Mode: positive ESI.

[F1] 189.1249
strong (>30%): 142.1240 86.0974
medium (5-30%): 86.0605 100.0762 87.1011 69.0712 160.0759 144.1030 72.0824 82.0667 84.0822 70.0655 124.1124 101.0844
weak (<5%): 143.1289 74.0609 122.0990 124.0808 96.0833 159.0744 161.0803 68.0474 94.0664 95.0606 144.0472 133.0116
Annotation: Ion C8H17N2O3+, likely [M+H]+ of C8H16N2O3; structure open. Elutes at 25 s.

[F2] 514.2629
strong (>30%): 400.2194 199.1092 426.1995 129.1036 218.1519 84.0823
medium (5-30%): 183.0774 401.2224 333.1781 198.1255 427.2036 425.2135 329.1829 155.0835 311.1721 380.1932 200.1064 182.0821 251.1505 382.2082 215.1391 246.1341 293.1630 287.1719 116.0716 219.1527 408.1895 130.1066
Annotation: Small ions: 116.0716 C5H10NO2+, 84.0823 C5H10N+. Tentative formulas, best first: C24H40N3O7S+ (score 0.15, explains 100%). Elutes at 26 s.

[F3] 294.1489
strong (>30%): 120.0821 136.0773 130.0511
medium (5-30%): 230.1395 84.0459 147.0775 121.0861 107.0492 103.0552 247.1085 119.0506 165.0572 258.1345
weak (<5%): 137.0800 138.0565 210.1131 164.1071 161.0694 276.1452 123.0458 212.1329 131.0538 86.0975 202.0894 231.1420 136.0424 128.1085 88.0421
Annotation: Likely Phe-Gln, NC(=O)CCC(NC(=O)C(N)Cc1ccccc1)C(=O)O or a close isomer (C14H19N3O4, [M+H]+). Class: Carboxylic acids and derivatives. Elutes at 29 s.
Candidates for C14H19N3O4 [M+H]+, with the chance of each: Phe-Gln, NC(=O)CCC(NC(=O)C(N)Cc1ccccc1)C(=O)O, p=79% | none of these, p=21%
Peaks: 84.0459: C4H6NO+ | 103.0552: C8H7+ loss of C6H13N3O4 | 107.0492: C7H7O+ loss of C7H13N3O3 | 119.0506: C8H7O+ loss of C6H13N3O3 | 120.0821: C8H10N+ loss of C6H10N2O4 | 130.0511: C5H8NO3+ loss of C9H12N2O | 136.0773: C8H10NO+ loss of C6H10N2O3 | 138.0565: C7H8NO2+ loss of C7H12N2O2 | 147.0775: C5H11N2O3+ loss of C9H9NO | 164.1071: C10H14NO+ loss of C4H6N2O3 | 165.0572: C9H9O3+ loss of C5H11N3O | 210.1131: C11H16NO3+ loss of C3H4N2O | 247.1085: C13H15N2O3+ loss of CH5NO

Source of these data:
Source: Zea mays
MS platform: maXis
Preparation in this study: Foodomics extraction protocol for silage samples; LC-MS on a maXis QTOF instrument.
Sample: treatment: after ensiling; material: corn silage
Title: Corn silage samples 2017-2018
MassIVE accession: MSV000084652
